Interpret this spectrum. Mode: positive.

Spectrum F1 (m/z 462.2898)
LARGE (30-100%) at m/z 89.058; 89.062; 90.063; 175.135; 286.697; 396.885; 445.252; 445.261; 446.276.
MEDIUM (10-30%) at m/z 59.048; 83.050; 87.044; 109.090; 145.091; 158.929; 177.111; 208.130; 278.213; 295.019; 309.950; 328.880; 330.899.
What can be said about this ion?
Precursor loses NH3 to 445.261. Ion formula probably C19H44NO11+. This spectrum alone may not be enough to confirm it. Observed at 10.4 min. Collision energy 15.

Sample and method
Mass spectrometer: Waters SYNAPT G2-S
